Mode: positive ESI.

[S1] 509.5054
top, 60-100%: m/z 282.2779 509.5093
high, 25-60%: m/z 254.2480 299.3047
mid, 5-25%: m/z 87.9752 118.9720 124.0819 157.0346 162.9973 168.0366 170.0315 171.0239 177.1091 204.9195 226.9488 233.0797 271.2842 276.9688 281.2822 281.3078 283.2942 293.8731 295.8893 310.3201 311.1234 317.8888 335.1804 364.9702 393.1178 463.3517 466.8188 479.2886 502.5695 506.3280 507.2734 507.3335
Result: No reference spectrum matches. Tentative formulas, best first: C32H65N2O2+ (score 0.18, explains 36%). Elutes at 9.7 min.

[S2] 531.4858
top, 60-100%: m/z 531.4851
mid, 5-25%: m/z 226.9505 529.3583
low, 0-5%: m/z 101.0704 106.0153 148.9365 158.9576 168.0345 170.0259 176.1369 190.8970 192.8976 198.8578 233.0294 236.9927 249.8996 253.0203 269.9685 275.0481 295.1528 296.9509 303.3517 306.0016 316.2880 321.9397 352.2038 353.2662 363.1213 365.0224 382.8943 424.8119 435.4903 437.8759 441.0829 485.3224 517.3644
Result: Tentative composition C32H64N2NaO2+. This ion alone may not settle the call. Elutes at 9.7 min.

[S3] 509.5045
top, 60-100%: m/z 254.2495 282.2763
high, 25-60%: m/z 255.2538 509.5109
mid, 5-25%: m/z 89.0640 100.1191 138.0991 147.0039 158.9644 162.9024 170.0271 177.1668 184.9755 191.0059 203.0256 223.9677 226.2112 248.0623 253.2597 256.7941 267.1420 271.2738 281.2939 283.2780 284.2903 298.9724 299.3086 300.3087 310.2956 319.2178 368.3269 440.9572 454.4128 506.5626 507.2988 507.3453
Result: Tentative composition C32H65N2O2+. A better scan would help confirm this. Elutes at 9.7 min.

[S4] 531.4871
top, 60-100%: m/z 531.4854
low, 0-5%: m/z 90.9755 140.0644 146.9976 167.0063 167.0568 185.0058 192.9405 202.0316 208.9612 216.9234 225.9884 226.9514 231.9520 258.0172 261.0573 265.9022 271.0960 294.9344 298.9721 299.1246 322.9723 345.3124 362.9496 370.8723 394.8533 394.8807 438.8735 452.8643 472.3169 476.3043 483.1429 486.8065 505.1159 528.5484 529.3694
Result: Tentative composition C32H64N2NaO2+. This ion alone may not settle the call. Elutes at 9.7 min.

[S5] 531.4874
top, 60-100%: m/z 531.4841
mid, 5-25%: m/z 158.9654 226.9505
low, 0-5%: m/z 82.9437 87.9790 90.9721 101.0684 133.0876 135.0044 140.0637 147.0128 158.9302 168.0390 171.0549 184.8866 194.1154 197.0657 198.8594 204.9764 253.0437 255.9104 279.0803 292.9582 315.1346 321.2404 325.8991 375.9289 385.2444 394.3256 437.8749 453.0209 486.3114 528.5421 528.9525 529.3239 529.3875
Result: Tentative composition C32H64N2NaO2+. This ion alone may not settle the call. Elutes at 9.7 min.

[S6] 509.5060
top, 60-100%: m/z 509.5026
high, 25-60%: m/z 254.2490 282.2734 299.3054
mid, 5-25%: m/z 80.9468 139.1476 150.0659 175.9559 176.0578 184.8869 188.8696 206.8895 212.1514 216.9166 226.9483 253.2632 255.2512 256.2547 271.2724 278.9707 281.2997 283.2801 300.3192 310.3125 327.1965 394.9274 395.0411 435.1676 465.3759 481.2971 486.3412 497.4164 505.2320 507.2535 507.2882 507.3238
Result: Tentative composition C32H65N2O2+. A better scan would help confirm this. Elutes at 9.8 min.

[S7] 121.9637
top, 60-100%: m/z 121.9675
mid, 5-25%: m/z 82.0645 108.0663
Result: Reads as inorganic or metal-containing ion. A better scan would help confirm this. Elutes at 9.8 min.

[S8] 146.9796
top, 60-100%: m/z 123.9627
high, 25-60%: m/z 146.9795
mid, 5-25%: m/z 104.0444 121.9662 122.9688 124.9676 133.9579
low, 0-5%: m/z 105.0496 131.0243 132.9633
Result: Reads as inorganic or metal-containing ion. Elutes at 9.8 min.

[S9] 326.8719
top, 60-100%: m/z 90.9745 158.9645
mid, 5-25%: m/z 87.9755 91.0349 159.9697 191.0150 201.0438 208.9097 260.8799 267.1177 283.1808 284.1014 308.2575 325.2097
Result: Reads as inorganic or metal-containing ion. A better scan would help confirm this. Elutes at 9.8 min.

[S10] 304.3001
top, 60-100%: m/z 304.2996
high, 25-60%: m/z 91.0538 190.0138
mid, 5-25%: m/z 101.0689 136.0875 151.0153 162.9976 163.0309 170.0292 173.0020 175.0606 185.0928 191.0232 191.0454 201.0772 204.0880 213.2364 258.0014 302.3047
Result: Tentative composition C21H38N+. A better scan would help confirm this. Much of the strong signal is not assigned to this ion. Elutes at 9.8 min.

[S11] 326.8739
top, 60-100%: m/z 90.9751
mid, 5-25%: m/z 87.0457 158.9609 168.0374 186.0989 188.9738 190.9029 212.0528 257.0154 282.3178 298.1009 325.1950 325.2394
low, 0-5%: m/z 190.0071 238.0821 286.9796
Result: Likely salt cluster ion: C2H6O6Cl2Na4K+. Elutes at 9.9 min.

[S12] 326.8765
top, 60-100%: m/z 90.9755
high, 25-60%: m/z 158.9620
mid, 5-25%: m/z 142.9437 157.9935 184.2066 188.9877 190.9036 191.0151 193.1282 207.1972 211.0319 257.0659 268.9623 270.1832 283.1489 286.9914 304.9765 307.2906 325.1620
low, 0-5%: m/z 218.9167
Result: Likely salt cluster ion: C2H6O6Cl2Na4K+. Elutes at 10.0 min.

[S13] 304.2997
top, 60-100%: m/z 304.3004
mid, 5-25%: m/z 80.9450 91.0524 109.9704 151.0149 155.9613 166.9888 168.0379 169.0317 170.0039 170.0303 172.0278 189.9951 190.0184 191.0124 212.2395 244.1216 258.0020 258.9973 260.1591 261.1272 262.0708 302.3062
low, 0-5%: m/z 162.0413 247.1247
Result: Tentative composition C21H38N+. Much of the strong signal is not assigned to this ion. Elutes at 10.0 min.

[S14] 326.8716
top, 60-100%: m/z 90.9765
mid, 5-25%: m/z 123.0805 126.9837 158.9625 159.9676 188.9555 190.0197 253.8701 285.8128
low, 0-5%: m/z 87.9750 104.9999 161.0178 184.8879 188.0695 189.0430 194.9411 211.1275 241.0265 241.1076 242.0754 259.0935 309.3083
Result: Reads as inorganic or metal-containing ion. A better scan would help confirm this. Elutes at 10.1 min.

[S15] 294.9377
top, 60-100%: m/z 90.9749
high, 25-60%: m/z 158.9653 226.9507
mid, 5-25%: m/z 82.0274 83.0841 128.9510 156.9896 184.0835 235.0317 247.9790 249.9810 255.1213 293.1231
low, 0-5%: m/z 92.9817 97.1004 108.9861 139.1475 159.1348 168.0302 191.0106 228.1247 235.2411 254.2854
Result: Reads as inorganic or metal-containing ion. Elutes at 10.1 min.

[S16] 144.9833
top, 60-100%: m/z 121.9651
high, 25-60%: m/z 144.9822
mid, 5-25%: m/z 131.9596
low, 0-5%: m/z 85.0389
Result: Tentative composition C5H2N2NaS+. A better scan would help confirm this. Much of the strong signal is not assigned to this ion. Elutes at 10.1 min.

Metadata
Acquired on: maXis
Study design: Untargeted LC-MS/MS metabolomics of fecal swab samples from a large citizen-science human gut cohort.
Run type: blank
Study: AmericanGut3K dataset
Tags: Fecal
Accession: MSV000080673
